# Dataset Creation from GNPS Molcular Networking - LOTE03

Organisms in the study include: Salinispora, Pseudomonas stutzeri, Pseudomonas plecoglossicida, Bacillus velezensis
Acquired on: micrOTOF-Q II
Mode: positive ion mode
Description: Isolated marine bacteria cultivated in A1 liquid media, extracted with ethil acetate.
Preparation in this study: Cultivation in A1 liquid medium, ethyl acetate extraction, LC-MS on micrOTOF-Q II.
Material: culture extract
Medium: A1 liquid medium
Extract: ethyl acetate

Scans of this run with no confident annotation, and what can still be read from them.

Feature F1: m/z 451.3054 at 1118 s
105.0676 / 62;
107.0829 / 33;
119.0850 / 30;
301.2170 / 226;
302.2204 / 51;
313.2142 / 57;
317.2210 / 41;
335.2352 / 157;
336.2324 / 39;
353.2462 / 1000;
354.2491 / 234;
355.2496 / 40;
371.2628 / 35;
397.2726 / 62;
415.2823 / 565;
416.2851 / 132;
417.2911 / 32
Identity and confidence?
C26H43O6+; most likely C26H42O6 as [M+H]+. No structure assigned.
Annotated peaks: 415.2823 = C26H39O4+ (loss of 2 H2O); 397.2726 = C26H37O3+ (loss of 3 H2O); 353.2462 = C24H33O2+ (loss of C2H10O4); 335.2352 = C24H31O+ (loss of C2H12O5); 301.2170 = C20H29O2+ (loss of C6H14O4)

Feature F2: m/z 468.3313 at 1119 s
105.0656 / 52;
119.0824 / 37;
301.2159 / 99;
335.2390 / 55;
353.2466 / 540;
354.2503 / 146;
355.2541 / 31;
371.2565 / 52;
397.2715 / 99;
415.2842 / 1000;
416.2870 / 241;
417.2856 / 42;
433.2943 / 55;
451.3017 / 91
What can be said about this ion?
Ion formula probably C26H46NO6+. This ion alone may not settle the call.
Annotated peaks: 433.2943 = C26H41O5+ (loss of H2O + NH3); 415.2842 = C26H39O4+ (loss of 2 H2O + NH3); 397.2715 = C26H37O3+ (loss of H9NO3); 371.2565 = C24H35O3+ (loss of C2H11NO3); 353.2466 = C24H33O2+ (loss of C2H13NO4); 335.2390 = C24H31O+ (loss of C2H15NO5)

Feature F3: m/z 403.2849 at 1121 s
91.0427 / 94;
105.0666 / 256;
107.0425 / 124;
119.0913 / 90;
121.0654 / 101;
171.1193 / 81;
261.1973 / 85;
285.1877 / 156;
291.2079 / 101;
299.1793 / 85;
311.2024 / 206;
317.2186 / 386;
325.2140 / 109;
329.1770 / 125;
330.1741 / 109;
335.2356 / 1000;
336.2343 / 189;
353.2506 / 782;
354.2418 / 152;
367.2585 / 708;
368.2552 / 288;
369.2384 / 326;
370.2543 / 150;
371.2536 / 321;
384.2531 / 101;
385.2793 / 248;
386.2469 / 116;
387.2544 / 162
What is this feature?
Composition C25H39O4+; not identified further.

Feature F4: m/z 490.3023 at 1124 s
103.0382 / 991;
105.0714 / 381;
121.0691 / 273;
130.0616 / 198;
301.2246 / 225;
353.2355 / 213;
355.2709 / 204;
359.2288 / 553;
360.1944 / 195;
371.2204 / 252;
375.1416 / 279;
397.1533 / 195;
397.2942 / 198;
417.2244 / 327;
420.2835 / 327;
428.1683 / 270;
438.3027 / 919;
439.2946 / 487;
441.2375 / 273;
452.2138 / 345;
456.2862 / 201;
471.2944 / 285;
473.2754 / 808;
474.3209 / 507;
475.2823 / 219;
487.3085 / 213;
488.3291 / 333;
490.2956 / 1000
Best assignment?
Losses from the precursor: NH3 to 473.2754. Fragments with one fitting formula: 103.0382 C4H7O3+.

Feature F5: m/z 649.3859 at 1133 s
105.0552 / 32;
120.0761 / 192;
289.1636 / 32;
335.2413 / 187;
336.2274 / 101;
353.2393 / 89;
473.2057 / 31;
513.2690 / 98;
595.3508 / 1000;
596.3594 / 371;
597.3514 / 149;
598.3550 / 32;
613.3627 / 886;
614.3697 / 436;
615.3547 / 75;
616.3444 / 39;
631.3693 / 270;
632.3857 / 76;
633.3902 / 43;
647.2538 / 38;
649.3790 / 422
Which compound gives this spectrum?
Losses from the precursor: 2 H2O to 613.3627, 3 H2O to 595.3508.

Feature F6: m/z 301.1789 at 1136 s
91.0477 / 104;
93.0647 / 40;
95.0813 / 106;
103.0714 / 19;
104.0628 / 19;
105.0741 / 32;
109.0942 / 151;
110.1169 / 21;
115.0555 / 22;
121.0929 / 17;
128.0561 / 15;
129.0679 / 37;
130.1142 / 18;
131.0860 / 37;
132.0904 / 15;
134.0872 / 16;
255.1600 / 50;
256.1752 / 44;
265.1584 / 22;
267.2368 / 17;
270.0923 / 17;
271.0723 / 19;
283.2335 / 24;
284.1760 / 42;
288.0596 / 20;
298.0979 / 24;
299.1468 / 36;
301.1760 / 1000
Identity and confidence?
Losses from the precursor: 2 H2O to 265.1584. Fragments with one fitting formula: 131.0860 C10H11+.

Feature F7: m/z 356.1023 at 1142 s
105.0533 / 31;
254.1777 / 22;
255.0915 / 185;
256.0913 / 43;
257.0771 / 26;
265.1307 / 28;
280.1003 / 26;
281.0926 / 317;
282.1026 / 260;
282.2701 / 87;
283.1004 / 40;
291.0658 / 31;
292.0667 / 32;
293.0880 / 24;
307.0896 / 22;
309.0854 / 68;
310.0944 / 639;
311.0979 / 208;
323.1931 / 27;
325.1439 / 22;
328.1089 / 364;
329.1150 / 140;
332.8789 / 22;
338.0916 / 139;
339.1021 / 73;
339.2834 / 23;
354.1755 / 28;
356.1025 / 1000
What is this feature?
C21H14N3O3+; most likely C21H13N3O3 as [M+H]+. No structure assigned.

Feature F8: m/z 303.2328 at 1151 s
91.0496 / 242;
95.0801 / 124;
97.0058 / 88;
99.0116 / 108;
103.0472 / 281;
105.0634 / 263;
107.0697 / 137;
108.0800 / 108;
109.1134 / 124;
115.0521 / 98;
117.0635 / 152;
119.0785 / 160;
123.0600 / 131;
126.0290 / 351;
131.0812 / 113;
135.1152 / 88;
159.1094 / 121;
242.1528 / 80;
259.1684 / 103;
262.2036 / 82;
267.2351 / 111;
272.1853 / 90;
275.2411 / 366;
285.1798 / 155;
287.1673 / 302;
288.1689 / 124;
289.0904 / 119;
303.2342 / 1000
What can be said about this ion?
Ion formula probably C20H31O2+. Much of the strong signal is not assigned to this ion.
